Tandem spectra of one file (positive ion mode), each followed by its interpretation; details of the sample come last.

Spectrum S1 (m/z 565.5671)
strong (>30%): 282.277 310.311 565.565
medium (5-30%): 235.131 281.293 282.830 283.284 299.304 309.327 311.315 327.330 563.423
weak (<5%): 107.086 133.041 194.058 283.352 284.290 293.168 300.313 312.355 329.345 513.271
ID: Fragments: 310.311 C20H40NO+, 282.277 C18H36NO+. Likely N-[2-(hexadecanoylamino)ethyl]octadecanamide, CCCCCCCCCCCCCCCCCC(=O)NCCNC(=O)CCCCCCCCCCCCCCC or a close isomer (C36H72N2O2, [M+H]+). (p = 0.71). Elutes at 8.6 min.
Ranked candidates for C36H72N2O2 [M+H]+: N-[2-(hexadecanoylamino)ethyl]octadecanamide, CCCCCCCCCCCCCCCCCC(=O)NCCNC(=O)CCCCCCCCCCCCCCC (0.71); not listed (0.29)

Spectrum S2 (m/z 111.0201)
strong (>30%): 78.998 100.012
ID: Tentative composition C2H8O3P+. A better scan would help confirm this. Elutes at 8.7 min.

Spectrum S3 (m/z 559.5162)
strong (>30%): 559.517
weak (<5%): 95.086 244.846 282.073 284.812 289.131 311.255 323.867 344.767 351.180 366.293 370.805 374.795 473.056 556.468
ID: Tentative composition C34H68N2NaO2+. This ion alone may not settle the call. Elutes at 8.8 min.

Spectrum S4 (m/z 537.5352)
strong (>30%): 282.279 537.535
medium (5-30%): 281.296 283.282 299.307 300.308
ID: Fragments: 299.307 C18H39N2O+, 282.279 C18H36NO+, 281.296 C18H37N2+. Tentatively N-[2-(hexadecanoylamino)ethyl]hexadecanamide, CCCCCCCCCCCCCCCC(=O)NCCNC(=O)CCCCCCCCCCCCCCC or a related isomer (C34H68N2O2, [M+H]+). Likely class: Fatty Acyls. (p = 0.68). Elutes at 8.9 min.
Ranked candidates for C34H68N2O2 [M+H]+: N-[2-(hexadecanoylamino)ethyl]hexadecanamide, CCCCCCCCCCCCCCCC(=O)NCCNC(=O)CCCCCCCCCCCCCCC (0.68); not listed (0.32)

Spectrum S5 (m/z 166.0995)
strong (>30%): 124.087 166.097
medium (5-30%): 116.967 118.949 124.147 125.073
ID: Tentative composition C8H12N3O+. A better scan would help confirm this. (p = 0.78). Elutes at 8.9 min.

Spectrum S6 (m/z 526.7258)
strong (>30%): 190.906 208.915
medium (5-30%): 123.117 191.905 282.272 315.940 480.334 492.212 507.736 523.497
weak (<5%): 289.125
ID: Reads as inorganic or metal-containing ion. (p = 0.80). Elutes at 9.0 min.

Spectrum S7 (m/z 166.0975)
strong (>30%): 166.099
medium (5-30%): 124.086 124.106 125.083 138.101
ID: Losses from the precursor: C2H2O to 124.086. Ion C8H12N3O+, likely [M+H]+ of C8H11N3O; structure open. A better scan would help confirm this. (p = 0.85). Elutes at 9.0 min.
Ranked candidates for C8H11N3O [M+H]+: N-(4,6-dimethylpyrimidin-2-yl)acetamide, CC(=O)Nc1nc(C)cc(C)n1 (0.28); N-(2,4-diaminophenyl)acetamide, CC(=O)Nc1ccc(N)cc1N (0.04); not listed (0.68)

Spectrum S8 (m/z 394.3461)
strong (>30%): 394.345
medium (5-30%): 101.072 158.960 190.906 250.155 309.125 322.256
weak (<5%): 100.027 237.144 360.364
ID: Tentative composition C28H44N+. A better scan would help confirm this. Elutes at 9.0 min.

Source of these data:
Organism: Homo sapiens
MS platform: maXis
Preparation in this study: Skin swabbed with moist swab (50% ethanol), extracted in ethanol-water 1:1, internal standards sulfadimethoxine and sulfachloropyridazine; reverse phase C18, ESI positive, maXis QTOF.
Sample: clinical group: healthy; extract: ethanol-water 1:1; method: C18 reverse phase, ESI positive, maXis; material: facial skin swab
Dataset: Shiseido skin samples
Tags: skin, beauty products
